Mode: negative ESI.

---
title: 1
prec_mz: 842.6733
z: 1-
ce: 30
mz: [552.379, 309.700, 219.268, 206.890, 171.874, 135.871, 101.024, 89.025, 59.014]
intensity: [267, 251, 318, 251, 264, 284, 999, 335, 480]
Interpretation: Tentative composition C48H92NO10-. Class: Sphingolipids. RT 1308 s.
Peak formulas, by exact mass: m/z 59.014 C2H3O2-; m/z 89.025 C3H5O3-; m/z 101.024 C4H5O3-

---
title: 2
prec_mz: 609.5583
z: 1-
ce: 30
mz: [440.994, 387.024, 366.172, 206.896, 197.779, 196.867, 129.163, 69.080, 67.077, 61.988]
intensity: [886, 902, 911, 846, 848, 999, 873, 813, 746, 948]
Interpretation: Tentative composition C37H73N2O4-. A better scan would help confirm this. Much of the strong signal is not assigned to this ion. RT 1314 s.

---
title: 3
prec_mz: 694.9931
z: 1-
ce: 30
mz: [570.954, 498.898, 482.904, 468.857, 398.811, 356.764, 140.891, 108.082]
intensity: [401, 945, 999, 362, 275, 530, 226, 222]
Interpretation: Likely inorganic or metal-containing ion. RT 1294 s.

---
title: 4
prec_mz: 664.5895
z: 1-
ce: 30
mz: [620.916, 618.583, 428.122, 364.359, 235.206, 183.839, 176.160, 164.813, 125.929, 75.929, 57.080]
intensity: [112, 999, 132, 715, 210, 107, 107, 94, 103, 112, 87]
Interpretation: Tentative composition C41H78NO5-. RT 1317 s.
Peak formulas, by exact mass: m/z 235.206 C16H27O-; m/z 364.359 C24H46NO-; m/z 618.583 C40H76NO3- (loss of CH2O2)

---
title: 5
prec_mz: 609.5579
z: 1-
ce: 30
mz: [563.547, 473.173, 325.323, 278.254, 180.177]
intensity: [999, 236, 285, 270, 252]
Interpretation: Tentative composition C37H73N2O4-. RT 1293 s.

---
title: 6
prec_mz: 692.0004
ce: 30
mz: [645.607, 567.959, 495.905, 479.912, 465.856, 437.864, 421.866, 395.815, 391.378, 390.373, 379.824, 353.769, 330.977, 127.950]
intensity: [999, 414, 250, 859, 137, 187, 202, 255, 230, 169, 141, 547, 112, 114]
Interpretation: Likely inorganic or metal-containing ion. The spectrum may be mixed. RT 1305 s.

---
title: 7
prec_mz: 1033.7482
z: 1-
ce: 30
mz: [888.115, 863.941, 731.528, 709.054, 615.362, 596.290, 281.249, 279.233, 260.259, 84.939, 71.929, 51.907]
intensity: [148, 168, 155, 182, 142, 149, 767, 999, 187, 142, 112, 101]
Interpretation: C60H106O11P-; most likely C60H107O11P as [M-H]-. No structure assigned. RT 1302 s.
Peak formulas, by exact mass: m/z 279.233 C18H31O2-; m/z 281.249 C18H33O2-
Chance of each structure for C60H107O11P [M-H]-: CCCCCC=CCC=CCCCCCCCC(=O)OC(CO)COP(=O)(O)OCC(COC(=O)CCCCCCCC=CCCCCCCCC)OC(=O)CCCCCCCC=CCC=CCCCCC 0.13; CCCCCC=CCC=CCCCCCCCC(=O)OCC(COP(=O)(O)OCC(CO)OC(=O)CCCCCCCC=CCCCCCCCC)OC(=O)CCCCCCCC=CCC=CCCCCC 0.10; CCC=CCC=CCC=CCCCCCC(=O)OCC(COP(=O)(O)OCC(CO)OC(=O)CCCCCCCC=CCC=CCCCCC)OC(=O)CCCCCCCCCCCCCCCCCCC 0.09; CCCCC=CCCCCCCCC(=O)OC(CO)COP(=O)(O)OCC(COC(=O)CCCCCCCC=CCC=CCCCCC)OC(=O)CCCCCCCCCCCC=CCC=CCCCCC 0.05; CCCC=CCC=CCCCCCCCC(=O)OC(CO)COP(=O)(O)OCC(COC(=O)CCCCCCCC=CCC=CCCCCC)OC(=O)CCCCCCCCCC=CCCCCCCCC 0.03; none of these 0.60

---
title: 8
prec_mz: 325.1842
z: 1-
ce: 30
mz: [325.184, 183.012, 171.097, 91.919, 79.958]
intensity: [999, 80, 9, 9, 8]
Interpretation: Tentative composition C18H29O3S-. Class: Benzene and substituted derivatives. RT 1299 s.
Peak formulas, by exact mass: m/z 183.012 C8H7O3S-; m/z 325.184 C18H29O3S- precursor
Chance of each structure for C18H30O3S [M-H]-: 2-dodecylbenzenesulfonic acid, CCCCCCCCCCCCc1ccccc1S(=O)(=O)O 0.30; Dodecylbenzenesulfonic acid, CCCCCCCCCCCCc1ccc(S(=O)(=O)O)cc1 0.05; 4-dodecan-3-ylbenzenesulfonic acid, CCCCCCCCCC(CC)c1ccc(S(=O)(=O)O)cc1 0.04; none of these 0.61

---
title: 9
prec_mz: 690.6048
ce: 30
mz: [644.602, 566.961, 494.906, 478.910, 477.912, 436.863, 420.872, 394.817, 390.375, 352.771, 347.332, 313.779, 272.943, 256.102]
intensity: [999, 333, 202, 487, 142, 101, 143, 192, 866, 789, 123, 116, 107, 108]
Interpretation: Ion formula C43H80NO5-; adduct and structure open. Much of the strong signal is not assigned to this ion. RT 1307 s.

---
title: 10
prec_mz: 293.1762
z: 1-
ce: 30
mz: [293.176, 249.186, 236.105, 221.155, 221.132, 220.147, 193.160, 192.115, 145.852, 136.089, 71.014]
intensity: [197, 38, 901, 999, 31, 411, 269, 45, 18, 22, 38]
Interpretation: [M-H]- of C17H26O4; probably CC(C)(C)C1=CC(O)(CCC(=O)O)C=C(C(C)(C)C)C1=O or a near isomer. Class: Prenol lipids. RT 1311 s.
Peak formulas, by exact mass: m/z 193.160 C13H21O-; m/z 220.147 C14H20O2-•; m/z 221.155 C14H21O2- (loss of C3H4O2); m/z 236.105 C13H16O4-•; m/z 293.176 C17H25O4- precursor
Chance of each structure for C17H26O4 [M-H]-: CC(C)(C)C1=CC(O)(CCC(=O)O)C=C(C(C)(C)C)C1=O 0.46; none of these 0.54

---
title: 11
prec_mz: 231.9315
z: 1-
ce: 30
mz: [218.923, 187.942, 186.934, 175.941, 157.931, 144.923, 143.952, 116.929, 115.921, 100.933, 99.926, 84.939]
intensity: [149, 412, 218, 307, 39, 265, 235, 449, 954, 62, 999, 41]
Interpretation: Likely inorganic or metal-containing ion. RT 1303 s.

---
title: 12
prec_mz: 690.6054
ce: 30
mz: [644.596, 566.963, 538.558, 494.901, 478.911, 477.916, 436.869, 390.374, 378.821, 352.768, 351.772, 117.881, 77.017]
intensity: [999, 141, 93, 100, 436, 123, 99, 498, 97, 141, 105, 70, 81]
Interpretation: Ion formula C43H80NO5-; adduct and structure open. RT 1287 s.

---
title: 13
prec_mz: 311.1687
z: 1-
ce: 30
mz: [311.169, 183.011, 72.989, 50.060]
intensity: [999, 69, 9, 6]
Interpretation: C17H27O3S-; most likely C17H28O3S as [M-H]-. No structure assigned. A better scan would help confirm this. RT 1298 s.
Peak formulas, by exact mass: m/z 183.011 C8H7O3S-; m/z 311.169 C17H27O3S- precursor
Chance of each structure for C17H28O3S [M-H]-: C11-LAS, CCCCCCC(CCCC)c1ccc(S(=O)(=O)O)cc1 0.18; 4-undecan-3-ylbenzenesulfonic acid, CCCCCCCCC(CC)c1ccc(S(=O)(=O)O)cc1 0.09; 4-undecylbenzenesulfonic acid, CCCCCCCCCCCc1ccc(S(=O)(=O)O)cc1 0.04; none of these 0.69

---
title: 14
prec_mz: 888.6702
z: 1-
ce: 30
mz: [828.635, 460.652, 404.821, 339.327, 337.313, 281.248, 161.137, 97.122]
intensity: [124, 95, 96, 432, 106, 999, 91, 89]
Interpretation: Tentative composition C49H95NO10P-. Class: Glycerophospholipids. RT 1302 s.
Peak formulas, by exact mass: m/z 281.248 C18H33O2-; m/z 339.327 C22H43O2-

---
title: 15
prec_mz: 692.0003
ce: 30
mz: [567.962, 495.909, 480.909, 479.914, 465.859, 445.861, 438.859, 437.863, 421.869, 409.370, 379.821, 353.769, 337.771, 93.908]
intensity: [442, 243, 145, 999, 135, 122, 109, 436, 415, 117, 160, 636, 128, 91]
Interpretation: Likely inorganic or metal-containing ion. RT 1315 s.

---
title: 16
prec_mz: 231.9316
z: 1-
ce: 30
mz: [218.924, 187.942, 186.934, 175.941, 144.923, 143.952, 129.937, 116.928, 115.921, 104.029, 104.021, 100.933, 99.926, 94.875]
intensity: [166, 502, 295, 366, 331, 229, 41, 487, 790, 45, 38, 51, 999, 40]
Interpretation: Likely inorganic or metal-containing ion. RT 1291 s.

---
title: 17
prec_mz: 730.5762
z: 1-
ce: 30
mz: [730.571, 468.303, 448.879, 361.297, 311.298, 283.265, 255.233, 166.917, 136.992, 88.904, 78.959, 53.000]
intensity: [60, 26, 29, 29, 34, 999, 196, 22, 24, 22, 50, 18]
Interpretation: C41H81NO7P-; most likely C41H82NO7P as [M-H]-. No structure assigned. Class: Glycerophospholipids. RT 1292 s.
Peak formulas, by exact mass: m/z 78.959 O3P-; m/z 255.233 C16H31O2-; m/z 283.265 C18H35O2-; m/z 730.571 C41H81NO7P- precursor

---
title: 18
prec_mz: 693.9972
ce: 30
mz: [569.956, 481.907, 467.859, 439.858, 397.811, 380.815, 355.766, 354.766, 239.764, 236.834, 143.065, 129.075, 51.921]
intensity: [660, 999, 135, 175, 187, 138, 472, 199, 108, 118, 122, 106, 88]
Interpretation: Likely inorganic or metal-containing ion. RT 1304 s.

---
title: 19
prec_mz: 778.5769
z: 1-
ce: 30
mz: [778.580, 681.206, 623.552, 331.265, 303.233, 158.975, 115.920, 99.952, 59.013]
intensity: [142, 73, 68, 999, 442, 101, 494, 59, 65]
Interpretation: C45H81NO7P-; most likely C45H82NO7P as [M-H]-. No structure assigned. Class: Glycerophospholipids. A better scan would help confirm this. RT 1289 s.
Peak formulas, by exact mass: m/z 59.013 C2H3O2-; m/z 303.233 C20H31O2-; m/z 331.265 C22H35O2-; m/z 623.552 C39H76O3P-; m/z 778.580 C45H81NO7P- precursor

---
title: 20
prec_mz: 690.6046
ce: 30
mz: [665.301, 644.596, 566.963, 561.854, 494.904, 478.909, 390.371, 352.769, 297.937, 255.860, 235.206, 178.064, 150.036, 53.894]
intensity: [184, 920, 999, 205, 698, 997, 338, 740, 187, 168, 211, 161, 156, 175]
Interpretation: Ion formula C43H80NO5-; adduct and structure open. Much of the strong signal is not assigned to this ion. The spectrum may be mixed. RT 1318 s.

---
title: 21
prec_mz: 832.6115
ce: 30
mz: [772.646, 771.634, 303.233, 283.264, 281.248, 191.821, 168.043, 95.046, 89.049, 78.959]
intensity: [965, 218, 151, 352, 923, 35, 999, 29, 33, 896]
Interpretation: A weak lead: PC 36:1, C44H86NO8P, [M+HCOO]-. The spectrum may be mixed. RT 1287 s.
Peak formulas, by exact mass: m/z 78.959 O3P-; m/z 168.043 C4H11NO4P-; m/z 281.248 C18H33O2-; m/z 283.264 C18H35O2-; m/z 303.233 C20H31O2-

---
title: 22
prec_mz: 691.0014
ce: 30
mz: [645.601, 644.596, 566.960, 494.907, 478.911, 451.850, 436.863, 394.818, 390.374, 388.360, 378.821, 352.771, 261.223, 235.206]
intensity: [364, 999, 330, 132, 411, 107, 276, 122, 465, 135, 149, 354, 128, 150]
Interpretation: Likely inorganic or metal-containing ion. A better scan would help confirm this. The spectrum may be mixed. RT 1305 s.

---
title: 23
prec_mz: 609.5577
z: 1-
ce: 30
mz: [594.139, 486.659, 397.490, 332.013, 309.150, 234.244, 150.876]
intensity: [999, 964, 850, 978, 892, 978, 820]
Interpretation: Tentative composition C37H73N2O4-. A better scan would help confirm this. Much of the strong signal is not assigned to this ion. RT 1303 s.

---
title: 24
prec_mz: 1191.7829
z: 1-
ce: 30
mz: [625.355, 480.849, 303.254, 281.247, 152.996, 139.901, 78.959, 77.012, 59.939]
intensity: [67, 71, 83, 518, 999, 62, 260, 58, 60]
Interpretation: Tentative composition C63H117O16P2-. Class: Glycerophospholipids. RT 1284 s.
Peak formulas, by exact mass: m/z 78.959 O3P-; m/z 152.996 C3H6O5P-; m/z 303.254 C17H35O4-
Chance of each structure for C63H118O16P2 [M-H]-: CCCCCCCCC=CCCCCCCCC(=O)OCC(O)COP(=O)(O)OCC(O)COP(=O)(O)OCC(COC(=O)CCCCCCCC=CCCCCCCCC)OC(=O)CCCCCCCC=CCCCCCCCC 0.15; none of these 0.85

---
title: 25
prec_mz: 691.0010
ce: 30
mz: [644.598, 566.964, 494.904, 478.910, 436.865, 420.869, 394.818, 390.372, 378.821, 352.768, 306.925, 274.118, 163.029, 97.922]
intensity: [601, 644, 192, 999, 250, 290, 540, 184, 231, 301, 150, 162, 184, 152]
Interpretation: Likely inorganic or metal-containing ion. The spectrum may be mixed. RT 1316 s.

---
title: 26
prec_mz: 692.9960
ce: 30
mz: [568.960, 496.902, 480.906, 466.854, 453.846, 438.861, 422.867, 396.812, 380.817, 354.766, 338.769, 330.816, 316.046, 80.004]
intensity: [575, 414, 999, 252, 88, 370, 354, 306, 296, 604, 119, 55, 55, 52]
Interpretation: Likely inorganic or metal-containing ion. RT 1304 s.

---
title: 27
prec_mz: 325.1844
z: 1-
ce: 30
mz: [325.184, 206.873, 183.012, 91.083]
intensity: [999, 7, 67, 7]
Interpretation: C18H29O3S-; most likely C18H30O3S as [M-H]-. No structure assigned. Class: Benzene and substituted derivatives. RT 1310 s.
Peak formulas, by exact mass: m/z 183.012 C8H7O3S-; m/z 325.184 C18H29O3S- precursor
Chance of each structure for C18H30O3S [M-H]-: Dodecylbenzenesulfonic acid, CCCCCCCCCCCCc1ccc(S(=O)(=O)O)cc1 0.30; 4-dodecan-3-ylbenzenesulfonic acid, CCCCCCCCCC(CC)c1ccc(S(=O)(=O)O)cc1 0.14; 2-dodecylbenzenesulfonic acid, CCCCCCCCCCCCc1ccccc1S(=O)(=O)O 0.07; none of these 0.49

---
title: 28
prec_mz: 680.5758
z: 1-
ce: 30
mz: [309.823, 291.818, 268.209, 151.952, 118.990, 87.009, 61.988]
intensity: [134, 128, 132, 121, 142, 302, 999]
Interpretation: Candidate ion formulas, none certain: C41H79NO4P-, score 0.12. RT 1290 s.

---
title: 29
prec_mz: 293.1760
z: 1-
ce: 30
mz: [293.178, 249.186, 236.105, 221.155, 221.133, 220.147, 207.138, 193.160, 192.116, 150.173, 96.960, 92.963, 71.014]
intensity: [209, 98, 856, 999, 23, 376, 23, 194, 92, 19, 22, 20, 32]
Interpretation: [M-H]- of C17H26O4; probably CC(C)(C)C1=CC(O)(CCC(=O)O)C=C(C(C)(C)C)C1=O or a near isomer. Class: Prenol lipids. RT 1289 s.
Peak formulas, by exact mass: m/z 193.160 C13H21O-; m/z 220.147 C14H20O2-•; m/z 221.155 C14H21O2- (loss of C3H4O2); m/z 236.105 C13H16O4-•; m/z 249.186 C16H25O2- (loss of CO2); m/z 293.178 C17H25O4- precursor
Chance of each structure for C17H26O4 [M-H]-: CC(C)(C)C1=CC(O)(CCC(=O)O)C=C(C(C)(C)C)C1=O 0.46; none of these 0.54

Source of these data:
Acquired on: Thermo Q Exactive Orbitrap
Run type: pooled QC
Method: negative mode
This injection: treatment: High Fat Diet; sample source: Heart; chromatography: Reversed phase; Imtakt Cadenza CD-C18 (150 x 2.1mm, 3um); genotype: CHCHD10 S55L Het
Data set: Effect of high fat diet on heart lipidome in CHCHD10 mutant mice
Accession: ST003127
